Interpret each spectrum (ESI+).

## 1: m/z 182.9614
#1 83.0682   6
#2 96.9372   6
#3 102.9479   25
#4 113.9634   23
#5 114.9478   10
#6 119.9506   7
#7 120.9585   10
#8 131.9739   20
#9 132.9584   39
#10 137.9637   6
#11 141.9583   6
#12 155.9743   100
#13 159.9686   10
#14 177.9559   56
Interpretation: Likely inorganic or metal-containing ion. tR 5.5 min.

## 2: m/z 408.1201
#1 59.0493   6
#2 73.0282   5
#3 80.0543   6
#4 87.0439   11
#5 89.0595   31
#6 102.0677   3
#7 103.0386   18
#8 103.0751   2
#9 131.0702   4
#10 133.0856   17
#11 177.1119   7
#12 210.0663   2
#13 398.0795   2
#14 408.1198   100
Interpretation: Ranked ion formulas (unconfirmed): C19H23NO7P+, score 0.30; C20H23ClNO6+, score 0.09. tR 5.3 min.

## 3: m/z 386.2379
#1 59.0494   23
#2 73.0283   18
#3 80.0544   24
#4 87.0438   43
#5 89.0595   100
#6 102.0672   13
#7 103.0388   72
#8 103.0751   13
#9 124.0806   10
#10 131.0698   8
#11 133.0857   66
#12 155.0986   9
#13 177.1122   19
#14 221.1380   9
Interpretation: Likely formula C16H32O9 ([M+NH4]+, ion C16H36NO9+). tR 5.2 min.
Fragment ions: m/z 59.0494 C3H7O+ | m/z 73.0283 C3H5O2+ | m/z 87.0438 C4H7O2+ | m/z 89.0595 C4H9O2+ | m/z 103.0388 C4H7O3+ | m/z 103.0751 C5H11O2+ | m/z 131.0698 C6H11O3+ | m/z 133.0857 C6H13O3+ | m/z 177.1122 C8H17O4+ | m/z 221.1380 C10H21O5+

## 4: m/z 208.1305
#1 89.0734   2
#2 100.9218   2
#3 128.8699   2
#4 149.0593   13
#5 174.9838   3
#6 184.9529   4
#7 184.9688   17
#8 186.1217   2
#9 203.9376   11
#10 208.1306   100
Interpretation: The ion is C10H19NNaO2+. Another ion of the same compound would help confirm this. tR 5.5 min.

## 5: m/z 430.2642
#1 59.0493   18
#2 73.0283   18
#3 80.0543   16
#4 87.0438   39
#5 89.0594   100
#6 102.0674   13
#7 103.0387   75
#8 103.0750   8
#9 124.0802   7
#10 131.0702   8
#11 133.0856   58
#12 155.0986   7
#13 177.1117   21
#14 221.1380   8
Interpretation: Likely formula C18H36O10 ([M+NH4]+, ion C18H40NO10+). tR 5.4 min.
Ranked candidates for C18H36O10 [M+NH4]+: CCOC(=O)COCCOCCOCCOCCOCCOCCOCCO: 6% | COC(=O)CCOCCOCCOCCOCCOCCOCCOCCO: 6% | not listed: 88%
Fragment ions: m/z 59.0493 C3H7O+ | m/z 73.0283 C3H5O2+ | m/z 87.0438 C4H7O2+ | m/z 89.0594 C4H9O2+ | m/z 103.0387 C4H7O3+ | m/z 103.0750 C5H11O2+ | m/z 131.0702 C6H11O3+ | m/z 133.0856 C6H13O3+ | m/z 177.1117 C8H17O4+ | m/z 221.1380 C10H21O5+

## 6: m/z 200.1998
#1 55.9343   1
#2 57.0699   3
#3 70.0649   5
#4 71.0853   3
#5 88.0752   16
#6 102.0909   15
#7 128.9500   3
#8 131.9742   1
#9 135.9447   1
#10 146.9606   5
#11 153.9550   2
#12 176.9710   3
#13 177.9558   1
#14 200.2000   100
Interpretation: Likely formula C12H25NO ([M+H]+, ion C12H26NO+). tR 5.9 min.
Ranked candidates for C12H25NO [M+H]+: Dodecanamide, CCCCCCCCCCCC(N)=O: 45% | N,N-Dimethyldecanamide, CCCCCCCCCC(=O)N(C)C: 3% | not listed: 52%
Fragment ions: m/z 57.0699 C4H9+ | m/z 70.0649 C4H8N+ | m/z 71.0853 C5H11+ | m/z 88.0752 C4H10NO+ | m/z 102.0909 C5H12NO+ (C7H14 lost) | m/z 200.2000 C12H26NO+ precursor

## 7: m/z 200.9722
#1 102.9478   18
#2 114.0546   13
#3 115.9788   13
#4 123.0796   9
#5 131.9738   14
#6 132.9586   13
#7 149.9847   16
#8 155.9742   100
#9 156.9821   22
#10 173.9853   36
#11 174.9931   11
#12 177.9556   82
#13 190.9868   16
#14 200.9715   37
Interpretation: Likely inorganic or metal-containing ion. tR 5.7 min.

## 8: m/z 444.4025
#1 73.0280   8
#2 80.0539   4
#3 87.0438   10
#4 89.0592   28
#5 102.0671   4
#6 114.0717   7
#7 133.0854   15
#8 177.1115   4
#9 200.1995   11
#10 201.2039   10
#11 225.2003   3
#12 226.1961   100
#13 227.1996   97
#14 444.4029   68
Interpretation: Unknown. tR 5.9 min.

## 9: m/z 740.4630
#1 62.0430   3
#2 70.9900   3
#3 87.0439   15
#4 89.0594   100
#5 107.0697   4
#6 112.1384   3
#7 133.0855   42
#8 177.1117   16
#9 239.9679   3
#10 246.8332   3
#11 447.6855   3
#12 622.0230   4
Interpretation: [M+NH4]+ of C32H66O17, probably HO-PEG16-OH, OCCOCCOCCOCCOCCOCCOCCOCCOCCOCCOCCOCCOCCOCCOCCOCCO. Likely class: Organooxygen compounds. tR 5.1 min.
Ranked candidates for C32H66O17 [M+NH4]+: HO-PEG16-OH, OCCOCCOCCOCCOCCOCCOCCOCCOCCOCCOCCOCCOCCOCCOCCOCCO: 83% | not listed: 17%
Fragment ions: m/z 87.0439 C4H7O2+ | m/z 89.0594 C4H9O2+ from *CCOCCO | m/z 133.0855 C6H13O3+ from *CCOCCOCCO | m/z 177.1117 C8H17O4+ from *CCOCCOCCOCCO

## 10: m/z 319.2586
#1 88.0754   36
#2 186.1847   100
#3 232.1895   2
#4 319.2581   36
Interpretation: Tentative composition C16H35N2O4+. Likely class: Carboxylic acids and derivatives. tR 5.7 min.
Fragment ions: m/z 88.0754 C4H10NO+ | m/z 186.1847 C11H24NO+ | m/z 319.2581 C16H35N2O4+ precursor

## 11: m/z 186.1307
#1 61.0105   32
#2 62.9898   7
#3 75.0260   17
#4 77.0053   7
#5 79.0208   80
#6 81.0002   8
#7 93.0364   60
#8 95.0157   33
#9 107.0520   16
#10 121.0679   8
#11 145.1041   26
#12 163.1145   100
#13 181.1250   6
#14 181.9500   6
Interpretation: No confident match or formula. tR 5.4 min.

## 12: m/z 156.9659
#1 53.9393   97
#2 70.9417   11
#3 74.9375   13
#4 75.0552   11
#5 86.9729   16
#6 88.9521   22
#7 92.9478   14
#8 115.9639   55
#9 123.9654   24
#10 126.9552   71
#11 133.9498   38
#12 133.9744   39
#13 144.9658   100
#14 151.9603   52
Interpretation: Likely inorganic or metal-containing ion. tR 5.3 min.

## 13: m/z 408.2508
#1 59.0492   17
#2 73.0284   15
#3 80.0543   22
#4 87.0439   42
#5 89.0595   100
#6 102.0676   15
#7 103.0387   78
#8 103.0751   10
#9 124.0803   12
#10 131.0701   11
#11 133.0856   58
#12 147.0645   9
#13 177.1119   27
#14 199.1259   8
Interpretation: Ranked ion formulas (unconfirmed): C19H39NO6P+, score 0.18. tR 5.3 min.

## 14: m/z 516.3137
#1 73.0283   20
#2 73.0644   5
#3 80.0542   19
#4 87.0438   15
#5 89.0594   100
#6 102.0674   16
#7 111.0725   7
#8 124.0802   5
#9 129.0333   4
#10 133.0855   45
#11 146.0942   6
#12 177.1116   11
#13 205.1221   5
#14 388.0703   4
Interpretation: Ranked ion formulas (unconfirmed): C26H46NO9+, score 0.12. tR 5.6 min.

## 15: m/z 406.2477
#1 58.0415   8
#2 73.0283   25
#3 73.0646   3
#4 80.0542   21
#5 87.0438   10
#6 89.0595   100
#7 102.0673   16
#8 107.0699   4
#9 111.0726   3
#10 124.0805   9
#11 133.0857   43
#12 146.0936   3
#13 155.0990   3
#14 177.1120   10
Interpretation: Unknown. tR 5.3 min.

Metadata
Run details: method: laboratory 16; run type: blank
Project: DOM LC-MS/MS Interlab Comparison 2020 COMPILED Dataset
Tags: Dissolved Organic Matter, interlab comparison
